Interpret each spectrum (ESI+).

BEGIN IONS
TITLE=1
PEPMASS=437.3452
109.103 7 C8H13+
121.101 6 C9H13+
133.103 6 C10H13+
137.136 9
149.101 6
173.135 7 C13H17+
233.193 8 C16H25O+
287.238 12 C20H31O+
437.346 100 precursor
END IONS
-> Tentative composition C30H45O2+. Retention 536 s.

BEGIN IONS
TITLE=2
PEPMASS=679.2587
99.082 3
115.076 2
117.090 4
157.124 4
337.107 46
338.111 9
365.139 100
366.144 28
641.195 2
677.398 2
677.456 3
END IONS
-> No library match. Formula candidates: C40H39O10+ 0.33. Retention 543 s.

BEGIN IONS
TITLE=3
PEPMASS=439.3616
107.086 4 C8H11+
109.100 4
123.119 3 C9H15+
133.104 5
135.082 3 C9H11O+
135.116 3
149.097 8 C10H13O+
149.135 3
177.130 4 C12H17O+
189.166 4 C14H21+
233.149 4
233.190 4 C16H25O+
287.242 5
301.221 5 C20H29O2+
421.361 5
437.240 3
439.361 100 precursor
END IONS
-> Tentative composition C30H47O2+. Retention 547 s.
Chance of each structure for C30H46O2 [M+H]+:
C=C1CCC2(C)C(=O)CC3(C)C(CCC4C5(C)CCC(=O)C(C)(C)C5CCC43C)C2C1C (0.08)
CC1(C)CC2=C3OC1C1C4CCC5C6(C)CCC(O)C(C)(C)C6CCC5(C)C4(C)CCC231 (0.04)
C=C(C)C1C(=O)CC2(C)CCC3(C)C(CCC4C5(C)CCC(=O)C(C)(C)C5CCC43C)C12 (0.03)
none of these (0.85)

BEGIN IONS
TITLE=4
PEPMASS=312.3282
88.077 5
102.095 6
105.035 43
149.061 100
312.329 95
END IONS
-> Composition C20H42NO+; not identified further. This scan alone may not settle the call. Retention 548 s.

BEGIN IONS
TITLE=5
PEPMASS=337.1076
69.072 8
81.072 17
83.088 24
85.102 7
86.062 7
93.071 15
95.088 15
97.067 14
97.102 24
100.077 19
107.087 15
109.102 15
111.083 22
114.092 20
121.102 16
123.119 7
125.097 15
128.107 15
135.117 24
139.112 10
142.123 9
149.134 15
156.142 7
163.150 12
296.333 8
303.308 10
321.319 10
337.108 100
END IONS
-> Tentative composition C18H18NaO5+. This scan alone may not settle the call. Retention 553 s.

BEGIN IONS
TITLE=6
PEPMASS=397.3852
81.071 20 C6H9+
91.055 13 C7H7+
93.072 13
95.087 27 C7H11+
105.070 22 C8H9+
107.085 26 C8H11+
109.102 26 C8H13+
117.071 15 C9H9+
119.087 19 C9H11+
121.103 13 C9H13+
123.117 14 C9H15+
131.087 31 C10H11+
133.103 51 C10H13+
135.117 14 C10H15+
145.102 98 C11H13+
147.118 62 C11H15+
149.134 17 C11H17+
157.102 31 C12H13+
159.118 100 C12H15+
161.132 15
173.134 36 C13H17+
185.133 13 C14H17+
187.150 16 C14H19+
199.151 20 C15H19+
213.166 19 C16H21+
241.196 14 C18H25+
255.210 17 C19H27+
395.371 82
END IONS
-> Tentative composition C29H49+. This scan alone may not settle the call. Retention 554 s.

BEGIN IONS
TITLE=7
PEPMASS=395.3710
81.072 18
91.056 16 C7H7+
95.088 28 C7H11+
105.071 34 C8H9+
107.088 18 C8H11+
109.102 20 C8H13+
117.071 23 C9H9+
119.087 15 C9H11+
121.103 15 C9H13+
123.118 15 C9H15+
131.087 37 C10H11+
133.102 42 C10H13+
135.117 17 C10H15+
137.134 12 C10H17+
145.102 100 C11H13+
146.106 12
147.118 58 C11H15+
149.134 13 C11H17+
157.102 24 C12H13+
159.119 90 C12H15+
160.122 12
161.133 23 C12H17+
173.135 36 C13H17+
187.149 11 C14H19+
199.149 23 C15H19+
213.165 14 C16H21+
241.198 12 C18H25+
395.370 75 precursor
END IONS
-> Tentative composition C29H47+. Class: Steroids and steroid derivatives. Retention 554 s.
Chance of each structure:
Ikshusterol, CCC(CCC(C)C1CCC2C3C(O)C=C4CC(O)CCC4(C)C3CCC12C)C(C)C as [M+H-2H2O]+ (0.19)
Stigmast-4-ene-3,6-diol, CCC(CCC(C)C1CCC2C3CC(O)C4=CC(O)CCC4(C)C3CCC12C)C(C)C as [M+H-2H2O]+ (0.04)
CCC(CCC(C)C1CCC2C3C=CC4=CC=CCC4(C)C3CCC12C)C(C)C as [M+H]+ (0.04)
none of these (0.73)

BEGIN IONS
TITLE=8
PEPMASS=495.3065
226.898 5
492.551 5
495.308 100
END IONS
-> Composition C29H45NaO3P+; not identified further. This ion alone may not settle the call. Retention 558 s.

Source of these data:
Source: Homo sapiens
Acquired on: maXis
Preparation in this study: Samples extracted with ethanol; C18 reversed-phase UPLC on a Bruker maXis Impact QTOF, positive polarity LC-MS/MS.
Material: feces
Clinical group: healthy late preterm infant
Method: C18 RP-UPLC maXis Impact positive mode
Accession: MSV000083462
